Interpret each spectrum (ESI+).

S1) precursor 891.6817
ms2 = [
    (67.0548, 89, "C5H7+"),
    (69.0705, 50, "C5H9+"),
    (81.0704, 99, "C6H9+"),
    (83.0860, 62, "C6H11+"),
    (95.0860, 130, "C7H11+"),
    (97.1015, 31, "C7H13+"),
    (99.0769, 35),
    (109.1013, 54, "C8H13+"),
    (262.2534, 90),
    (891.6841, 999, "C55H96KO6+ precursor")
]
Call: Best ion formula, uncertain: C55H96KO6+. Eluted at 1086 s.

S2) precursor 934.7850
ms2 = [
    (67.0549, 451, "C5H7+"),
    (69.0705, 196, "C5H9+"),
    (79.0549, 247, "C6H7+"),
    (81.0704, 571, "C6H9+"),
    (83.0862, 204, "C6H11+"),
    (91.0547, 219, "C7H7+"),
    (93.0703, 260, "C7H9+"),
    (95.0860, 484, "C7H11+"),
    (109.1015, 207, "C8H13+"),
    (589.5185, 999)
]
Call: Ion formula C60H104NO6+; adduct and structure open. Class: Glycerolipids. Eluted at 1091 s.

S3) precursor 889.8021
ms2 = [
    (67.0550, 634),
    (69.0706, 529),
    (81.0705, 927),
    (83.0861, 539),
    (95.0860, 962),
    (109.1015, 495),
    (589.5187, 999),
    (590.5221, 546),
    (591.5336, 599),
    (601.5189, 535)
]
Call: Ion formula C56H106NO6+; adduct and structure open. Class: Glycerolipids. What was isolated is the M+1 isotope of that ion. Eluted at 1120 s.

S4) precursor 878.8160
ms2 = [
    (67.0549, 338, "C5H7+"),
    (69.0706, 345, "C5H9+"),
    (81.0704, 503, "C6H9+"),
    (83.0861, 373, "C6H11+"),
    (95.0859, 534, "C7H11+"),
    (109.1014, 321, "C8H13+"),
    (577.5187, 431),
    (578.5220, 999),
    (579.5262, 360),
    (604.5376, 559)
]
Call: Ion formula C55H108NO6+; adduct and structure open. Class: Glycerolipids. Eluted at 1127 s.

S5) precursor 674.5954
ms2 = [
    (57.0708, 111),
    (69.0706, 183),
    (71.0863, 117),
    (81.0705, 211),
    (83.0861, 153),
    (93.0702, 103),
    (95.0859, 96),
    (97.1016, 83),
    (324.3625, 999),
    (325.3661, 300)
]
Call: Best ion formula, uncertain: C47H77O2+. What was isolated is the M+1 isotope of that ion. Eluted at 1135 s.

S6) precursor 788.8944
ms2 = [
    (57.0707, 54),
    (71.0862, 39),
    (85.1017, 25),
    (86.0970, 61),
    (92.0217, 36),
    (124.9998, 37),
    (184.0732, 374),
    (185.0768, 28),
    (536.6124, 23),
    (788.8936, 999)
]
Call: Fragments with one fitting formula: 86.0970 C5H12N+, 85.1017 C6H13+, 71.0862 C5H11+. Eluted at 1156 s.

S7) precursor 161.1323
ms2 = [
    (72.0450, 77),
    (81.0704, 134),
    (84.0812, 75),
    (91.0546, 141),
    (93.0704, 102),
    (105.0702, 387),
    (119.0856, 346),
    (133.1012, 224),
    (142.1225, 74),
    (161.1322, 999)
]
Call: Precursor loses C2H4 to 133.1012, C3H6 to 119.0856, C4H8 to 105.0702, C5H8 to 93.0704. Fragments with one fitting formula: 133.1012 C10H13+, 119.0856 C9H11+, 105.0702 C8H9+, 93.0704 C7H9+, 91.0546 C7H7+, 81.0704 C6H9+. Eluted at 1163 s.

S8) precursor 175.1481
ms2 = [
    (81.0705, 152, "C6H9+ loss of C7H10"),
    (88.0221, 280),
    (95.0861, 108, "C7H11+ loss of C6H8"),
    (105.0702, 185, "C8H9+ loss of C5H10"),
    (116.9682, 137),
    (119.0857, 281, "C9H11+ loss of C4H8"),
    (130.0322, 225),
    (133.1012, 225, "C10H13+ loss of C3H6"),
    (147.1167, 124, "C11H15+ loss of C2H4"),
    (175.1479, 999, "C13H19+ precursor")
]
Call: Best ion formula, uncertain: C13H19+. Eluted at 1165 s.

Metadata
Sample origin: Homo sapiens
Acquired on: Q-Exactive MS
Study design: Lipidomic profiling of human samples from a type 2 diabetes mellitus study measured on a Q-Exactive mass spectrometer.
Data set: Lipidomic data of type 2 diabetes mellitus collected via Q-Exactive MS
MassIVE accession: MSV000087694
